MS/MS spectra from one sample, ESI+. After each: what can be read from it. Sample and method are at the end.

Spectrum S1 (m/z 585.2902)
{"data": [[143.1066,100,"C8H15O2+"],[125.0963,20,"C8H13O+"],[161.0962,11,"C11H13O+"],[133.1013,7,"C10H13+"],[301.2143,6],[127.0387,6,"C6H7O3+"],[105.0184,5,"C3H5O4+"],[109.0649,5,"C7H9O+"],[107.0856,4,"C8H11+"],[179.1068,4,"C11H15O2+"],[145.0494,4],[85.0286,3],[334.9917,3],[334.9572,3]]}
Tentative composition C29H45O12+. Retention 5.9 min.

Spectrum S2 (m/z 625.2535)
{"data": [[539.2524,100],[431.2100,72],[377.1998,59,"C27H25N2+"],[521.2415,57],[359.1891,56,"C24H25NO2+•"],[625.2610,43,"precursor"],[581.2659,40,"C35H37N2O6+ (CO2 lost)"],[419.2101,33],[401.1998,19,"C29H25N2+"],[361.2067,13],[395.2097,12,"C24H29NO4+•"],[341.1776,9],[421.2249,6],[503.2274,6]]}
Likely formula C36H36N2O8 ([M+H]+, ion C36H37N2O8+). A better scan would help confirm this. Retention 5.9 min.
Ranked candidates for C36H36N2O8 [M+H]+: Cannabisin D, COc1cc(C2c3cc(O)c(OC)cc3C=C(C(=O)NCCc3ccc(O)cc3)C2C(=O)NCCc2ccc(O)cc2)ccc1O (8%) | Grossamide or its isomer, COc1cc(C2Oc3c(OC)cc(C=CC(=O)NCCc4ccc(O)cc4)cc3C2C(=O)NCCc2ccc(O)cc2)ccc1O (7%) | Heliotropamide, COc1cc(C=C2C(=O)N(CCc3ccc(O)cc3)C(c3ccc(O)c(OC)c3)C2C(=O)NCCc2ccc(O)cc2)ccc1O (4%) | COc1cc(C=C(C(=O)NCCc2ccc(O)cc2)C(=Cc2ccc(O)c(OC)c2)C(=O)NCCc2ccc(O)cc2)ccc1O (4%) | COc1cc(C2c3cc(O)c(OC)cc3C(=CC(=O)NCCc3ccc(O)cc3)C2C(=O)NCCc2ccc(O)cc2)ccc1O (4%) | something else (73%)

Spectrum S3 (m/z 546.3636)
{"data": [[143.1066,100,"C8H15O2+"],[303.2316,18],[125.0962,14,"C8H13O+"],[121.1013,14,"C9H13+"],[163.1116,9,"C11H15O+"],[167.1065,5,"C10H15O2+"],[135.1168,4,"C10H15+"],[107.0858,4],[321.2423,3],[546.3633,2,"precursor"],[123.1169,2],[97.1016,2],[93.0703,2],[141.1274,1]]}
Tentative composition C28H52NO9+. Retention 5.7 min.

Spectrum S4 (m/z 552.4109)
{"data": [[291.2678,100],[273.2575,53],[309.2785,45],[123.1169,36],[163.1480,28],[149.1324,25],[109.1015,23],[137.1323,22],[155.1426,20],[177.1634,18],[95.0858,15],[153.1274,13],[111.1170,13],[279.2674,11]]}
Small ions: 163.1480 C12H19+, 149.1324 C11H17+, 137.1323 C10H17+, 123.1169 C9H15+, 111.1170 C8H15+, 109.1015 C8H13+, 95.0858 C7H11+. Retention 5.6 min.

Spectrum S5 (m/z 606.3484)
{"data": [[121.1014,100,"C9H13+"],[123.1169,67,"C9H15+"],[169.1222,57,"C10H17O2+"],[100.1125,21],[151.1113,12,"C10H15O+"],[305.2470,10,"C20H33O2+"],[287.2376,10,"C20H31O+"],[269.2266,8,"C20H29+"],[119.0856,7,"C9H11+"],[147.1164,5,"C11H15+"],[71.0496,5,"C4H7O+"],[54.9076,4],[124.9089,4],[251.1300,4]]}
Composition C29H52NO12+; not identified further. Likely class: Prenol lipids. A better scan would help confirm this. Retention 5.6 min.

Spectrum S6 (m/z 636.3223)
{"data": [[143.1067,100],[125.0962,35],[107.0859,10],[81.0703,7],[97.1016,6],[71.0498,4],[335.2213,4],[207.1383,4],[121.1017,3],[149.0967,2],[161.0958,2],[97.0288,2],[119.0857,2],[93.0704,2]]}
Candidate ion formulas, none certain: C29H50NO14+ (score 0.74, explains 100%). Top candidate: [M+NH4]+ of C29H46O14. Under C29H50NO14+: peaks explained: 335.2213 C20H31O4+, 143.1067 C8H15O2+, 125.0962 C8H13O+, 107.0859 C8H11+, 97.1016 C7H13+, 81.0703 C6H9+, 71.0498 C4H7O+. Retention 5.9 min.

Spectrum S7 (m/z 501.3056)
{"data": [[143.1066,100,"C8H15O2+"],[121.1013,21,"C9H13+"],[125.0962,19,"C8H13O+"],[303.2315,10,"C20H31O2+"],[163.1116,10,"C11H15O+"],[107.0858,9,"C8H11+"],[135.1168,9,"C10H15+"],[167.1065,5,"C10H15O2+"],[93.0703,5,"C7H9+"],[123.1170,4],[119.0858,3],[71.0498,2],[139.1116,2],[97.1016,2]]}
Likely formula C26H44O9 ([M+H]+, ion C26H45O9+). Retention 5.7 min.

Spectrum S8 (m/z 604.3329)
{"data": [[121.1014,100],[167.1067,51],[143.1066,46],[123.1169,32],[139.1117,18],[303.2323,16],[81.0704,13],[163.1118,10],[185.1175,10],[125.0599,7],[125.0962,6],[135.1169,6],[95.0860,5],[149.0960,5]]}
Candidate ion formulas, none certain: C29H50NO12+ (score 0.66, explains 100%). Under C29H50NO12+: peaks explained: 303.2323 C20H31O2+, 185.1175 C10H17O3+, 167.1067 C10H15O2+, 163.1118 C11H15O+, 149.0960 C10H13O+, 143.1066 C8H15O2+, 139.1117 C9H15O+, 135.1169 C10H15+, 125.0962 C8H13O+, 125.0599 C7H9O2+, 123.1169 C9H15+, 121.1014 C9H13+, 95.0860 C7H11+, 81.0704 C6H9+. Retention 5.5 min.

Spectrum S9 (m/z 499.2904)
{"data": [[143.1066,100,"C8H15O2+"],[125.0962,18,"C8H13O+"],[161.0960,13,"C11H13O+"],[109.0650,13,"C7H9O+"],[71.0498,12,"C4H7O+"],[145.0495,6,"C6H9O4+"],[107.0858,6,"C8H11+"],[301.2159,5,"C20H29O2+"],[85.0289,5,"C4H5O2+"],[133.1011,5,"C10H13+"],[81.0704,3],[95.0496,3],[97.1016,3],[179.1064,2]]}
Tentative composition C26H43O9+. A better scan would help confirm this. Retention 5.6 min.

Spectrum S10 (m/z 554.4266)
{"data": [[293.2835,100,"C20H37O+"],[311.2944,42],[167.1428,36,"C11H19O+"],[275.2733,33,"C20H35+"],[149.1326,26,"C11H17+"],[137.1325,25,"C10H17+"],[95.0859,22,"C7H11+"],[111.1169,19,"C8H15+"],[125.1326,17,"C9H17+"],[81.0704,16,"C6H9+"],[109.1014,16,"C8H13+"],[165.1636,15,"C12H21+"],[155.1434,15,"C10H19O+"],[123.1168,14,"C9H15+"]]}
Likely formula C28H56O9 ([M+NH4]+, ion C28H60NO9+). Retention 5.5 min.

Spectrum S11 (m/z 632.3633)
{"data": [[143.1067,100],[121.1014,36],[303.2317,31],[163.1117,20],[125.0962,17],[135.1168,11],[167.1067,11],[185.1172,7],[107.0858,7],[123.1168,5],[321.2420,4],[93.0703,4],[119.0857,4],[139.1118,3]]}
Candidate ion formulas, none certain: C31H54NO12+ (score 0.56, explains 100%). Under C31H54NO12+: main product ions: 321.2420 C20H33O3+, 303.2317 C20H31O2+, 185.1172 C10H17O3+, 167.1067 C10H15O2+, 163.1117 C11H15O+, 143.1067 C8H15O2+, 135.1168 C10H15+, 125.0962 C8H13O+, 123.1168 C9H15+, 121.1014 C9H13+, 107.0858 C8H11+. Retention 6.0 min.

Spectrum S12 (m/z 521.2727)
{"data": [[521.2721,100,"precursor"],[343.2242,25,"C20H32NaO3+"],[341.2086,14,"C20H30NaO3+"],[235.1303,4,"C12H20NaO3+"],[143.1070,3,"C8H15O2+"],[288.1696,1],[379.1721,1],[195.0994,1],[121.0624,1],[180.1120,1],[345.2388,1],[341.1665,1],[359.2203,1]]}
Tentative composition C26H42NaO9+. Retention 5.5 min.

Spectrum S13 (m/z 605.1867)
{"data": [[137.0598,100,"C8H9O2+"],[321.1120,71,"C20H17O4+"],[339.1223,63,"C20H19O5+"],[327.1226,55,"C19H19O5+"],[307.0963,54,"C19H15O4+"],[191.0700,47,"C11H11O3+"],[217.0861,43,"C13H13O3+"],[323.1288,38,"C20H19O4+"],[163.0752,32,"C10H11O2+"],[357.1335,32,"C20H21O6+"],[291.1023,28,"C19H15O3+"],[309.1111,23,"C19H17O4+"],[289.0862,22,"C19H13O3+"],[127.0390,15,"C6H7O3+"]]}
Likely formula C29H32O14 ([M+H]+, ion C29H33O14+). Retention 5.3 min.

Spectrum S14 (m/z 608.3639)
{"data": [[121.1013,100,"C9H13+"],[181.1222,67,"C11H17O2+"],[271.2418,46,"C20H31+"],[307.2629,44,"C20H35O2+"],[289.2523,37,"C20H33O+"],[325.2734,28,"C20H37O3+"],[137.1325,27,"C10H17+"],[163.1116,25,"C11H15O+"],[135.1168,24,"C10H15+"],[95.0859,22,"C7H11+"],[159.1167,19,"C12H15+"],[153.1272,17,"C10H17O+"],[109.1014,17,"C8H13+"],[155.1429,16,"C10H19O+"]]}
Tentative composition C29H54NO12+. This ion alone may not settle the call. Retention 5.9 min.

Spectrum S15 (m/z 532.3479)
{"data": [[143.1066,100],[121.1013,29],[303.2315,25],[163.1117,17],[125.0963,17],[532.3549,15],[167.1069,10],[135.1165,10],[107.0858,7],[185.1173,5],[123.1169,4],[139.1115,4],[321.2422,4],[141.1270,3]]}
Small ions: 135.1165 C10H15+, 125.0963 C8H13O+, 121.1013 C9H13+, 107.0858 C8H11+. Retention 5.7 min.

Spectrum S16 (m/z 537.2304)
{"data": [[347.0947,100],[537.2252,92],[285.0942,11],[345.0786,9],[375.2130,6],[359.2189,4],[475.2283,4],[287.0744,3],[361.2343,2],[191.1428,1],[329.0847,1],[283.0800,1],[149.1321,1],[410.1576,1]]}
Candidate ion formulas, none certain: C25H38NaO11+ (score 0.54, explains 100%). Top candidate: [M+Na]+ of C25H38O11. Under C25H38NaO11+: peaks explained: 375.2130 C20H32NaO5+, 359.2189 C20H32NaO4+, 347.0947 C12H20NaO10+, 345.0786 C12H18NaO10+, 285.0942 C11H18NaO7+. Retention 5.4 min.

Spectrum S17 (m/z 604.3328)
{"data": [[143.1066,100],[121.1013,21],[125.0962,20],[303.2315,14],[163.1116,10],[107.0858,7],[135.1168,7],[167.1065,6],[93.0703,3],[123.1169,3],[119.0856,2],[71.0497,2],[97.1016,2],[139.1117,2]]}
Candidate ion formulas, none certain: C29H50NO12+ (score 0.67, explains 100%). Under C29H50NO12+: fragment formulas: 303.2315 C20H31O2+, 167.1065 C10H15O2+, 163.1116 C11H15O+, 143.1066 C8H15O2+, 135.1168 C10H15+, 125.0962 C8H13O+, 121.1013 C9H13+, 107.0858 C8H11+. Retention 5.9 min.

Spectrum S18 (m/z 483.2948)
{"data": [[143.1066,100,"C8H15O2+"],[121.1013,55,"C9H13+"],[125.0962,34,"C8H13O+"],[163.1117,18,"C11H15O+"],[135.1167,13,"C10H15+"],[107.0858,13,"C8H11+"],[167.1065,12,"C10H15O2+"],[93.0703,8,"C7H9+"],[123.1169,7,"C9H15+"],[303.2314,7,"C20H31O2+"],[119.0857,7,"C9H11+"],[139.1118,6,"C9H15O+"],[81.0704,6,"C6H9+"],[145.1012,4]]}
Tentative composition C26H43O8+. Retention 5.7 min.

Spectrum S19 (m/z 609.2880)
{"data": [[609.2873,100,"precursor"],[289.0528,45,"C9H14NaO9+"],[345.2397,33,"C20H34NaO3+"],[287.0372,28,"C9H12NaO9+"],[343.2244,26,"C20H32NaO3+"],[565.2982,24,"C28H46NaO10+ (CO2 lost)"],[361.2343,22,"C20H34NaO4+"],[245.0641,5,"C8H14NaO7+"],[243.0469,4,"C8H12NaO7+"],[523.2873,4,"C26H44NaO9+ (C3H2O3 lost)"],[100.1123,3],[207.0986,1],[403.2412,1],[522.4122,1]]}
Likely formula C29H46O12 ([M+Na]+, ion C29H46NaO12+). Retention 5.5 min.

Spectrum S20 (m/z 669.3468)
{"data": [[669.3455,100,"precursor"],[507.2935,24,"C38H37N+•"],[421.0546,21],[491.2979,8],[273.2567,8,"C20H33+"],[95.0860,5,"C7H11+"],[109.1014,5,"C8H13+"],[291.2678,5],[137.1326,4,"C10H17+"],[123.1167,4,"C9H15+"],[149.1324,4,"C11H17+"],[163.1475,4,"C12H19+"],[81.0705,3,"C6H9+"],[191.1790,3,"C14H23+"]]}
Tentative composition C42H45N4O4+. A better scan would help confirm this. Retention 5.4 min.
Ranked candidates for C42H44N4O4 [M+H]+: CCC12C=CCN3CCC4(C(=C(C(=O)OC)C1)Nc1ccc(C5CC67c8ccccc8NC68C=CC6(C=CCN5C67)CC8C(=O)OC)cc14)C32 (in silico) (10%) | something else (90%)

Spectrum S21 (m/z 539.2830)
{"data": [[539.2824,100,"precursor"],[377.2296,60,"C20H34NaO5+"],[361.2349,24,"C20H34NaO4+"],[359.2193,6,"C20H32NaO4+"],[521.2681,1],[343.2252,1]]}
Likely formula C26H44O10 ([M+Na]+, ion C26H44NaO10+). A better scan would help confirm this. Retention 5.5 min.

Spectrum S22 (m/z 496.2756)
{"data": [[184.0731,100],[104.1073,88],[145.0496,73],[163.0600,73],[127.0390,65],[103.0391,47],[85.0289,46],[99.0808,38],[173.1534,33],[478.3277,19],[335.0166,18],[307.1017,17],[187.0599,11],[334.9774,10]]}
Small ions: 104.1073 C5H14NO+, 103.0391 C4H7O3+, 99.0808 C6H11O+, 85.0289 C4H5O2+. Retention 5.7 min.

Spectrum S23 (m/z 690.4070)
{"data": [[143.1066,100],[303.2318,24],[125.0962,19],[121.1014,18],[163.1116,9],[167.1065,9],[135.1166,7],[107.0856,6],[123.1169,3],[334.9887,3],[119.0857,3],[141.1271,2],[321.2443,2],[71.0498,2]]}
Small ions: 135.1166 C10H15+, 125.0962 C8H13O+, 121.1014 C9H13+, 107.0856 C8H11+. Candidate ion formulas, none certain: C34H60NO13+ (score 0.47, explains 98%). Retention 5.9 min.

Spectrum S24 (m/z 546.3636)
{"data": [[121.1013,100,"C9H13+"],[167.1065,31,"C10H15O2+"],[143.1067,25,"C8H15O2+"],[123.1169,22,"C9H15+"],[303.2316,19],[163.1116,17,"C11H15O+"],[135.1168,10,"C10H15+"],[139.1118,10,"C9H15O+"],[119.0857,8,"C9H11+"],[107.0858,7,"C8H11+"],[81.0705,6,"C6H9+"],[145.1010,6,"C11H13+"],[285.2213,5,"C20H29O+"],[125.0962,5,"C8H13O+"]]}
Tentative composition C28H52NO9+. Retention 5.3 min.

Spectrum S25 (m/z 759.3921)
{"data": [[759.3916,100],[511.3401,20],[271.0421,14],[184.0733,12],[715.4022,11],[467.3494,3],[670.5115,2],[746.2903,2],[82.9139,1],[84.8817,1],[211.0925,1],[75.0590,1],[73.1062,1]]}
Precursor loses CO2 to 715.4022. Candidate ion formulas, none certain: C39H60NaO13+ (score 0.17, explains 67%). Retention 6.1 min.

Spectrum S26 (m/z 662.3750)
{"data": [[143.1066,100,"C8H15O2+"],[121.1013,22,"C9H13+"],[125.0962,19,"C8H13O+"],[303.2317,15,"C20H31O2+"],[163.1116,10,"C11H15O+"],[135.1168,8,"C10H15+"],[107.0858,8,"C8H11+"],[167.1065,6,"C10H15O2+"],[93.0704,4],[123.1170,3],[97.1017,2],[119.0855,2],[71.0498,2],[139.1117,2]]}
Tentative composition C32H56NO13+. A better scan would help confirm this. Retention 5.9 min.

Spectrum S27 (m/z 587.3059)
{"data": [[143.1066,100,"C8H15O2+"],[121.1013,28,"C9H13+"],[125.0962,19,"C8H13O+"],[163.1116,14,"C11H15O+"],[107.0859,11,"C8H11+"],[135.1168,10,"C10H15+"],[303.2321,8,"C20H31O2+"],[167.1063,8,"C10H15O2+"],[93.0703,7,"C7H9+"],[123.1166,4,"C9H15+"],[119.0858,3],[81.0704,3],[71.0498,3],[139.1118,3]]}
Tentative composition C29H47O12+. This ion alone may not settle the call. Retention 5.9 min.

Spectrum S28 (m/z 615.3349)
{"data": [[615.3348,100,"precursor"],[289.0530,62,"C9H14NaO9+"],[571.3455,31,"C28H52NaO10+ (CO2 lost)"],[367.2804,15,"C20H40NaO4+"],[349.2702,12,"C20H38NaO3+"],[245.0634,11,"C8H14NaO7+"],[335.0065,6],[334.9706,5],[529.3347,4,"C26H50NaO9+ (C3H2O3 lost)"],[332.6901,4],[519.4948,3],[335.0553,3],[588.8527,3],[264.3141,3]]}
Likely formula C29H52O12 ([M+Na]+, ion C29H52NaO12+). Retention 5.8 min.

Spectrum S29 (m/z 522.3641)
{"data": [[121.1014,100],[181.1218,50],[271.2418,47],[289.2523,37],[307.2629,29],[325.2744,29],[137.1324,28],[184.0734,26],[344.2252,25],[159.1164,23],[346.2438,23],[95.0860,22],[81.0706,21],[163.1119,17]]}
Small ions: 163.1119 C11H15O+, 159.1164 C12H15+, 137.1324 C10H17+, 121.1014 C9H13+, 95.0860 C7H11+, 81.0706 C6H9+. Retention 5.7 min.

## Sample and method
Species: Symphytum officinale
Mass spectrometer: Orbitrap Fusion
Study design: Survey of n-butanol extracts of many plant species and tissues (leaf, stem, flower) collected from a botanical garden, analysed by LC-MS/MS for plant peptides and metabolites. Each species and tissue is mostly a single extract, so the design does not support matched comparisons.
Material: leaf
Setting: botanical garden, adult live plants
Dataset: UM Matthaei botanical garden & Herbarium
Keywords: Plant peptides
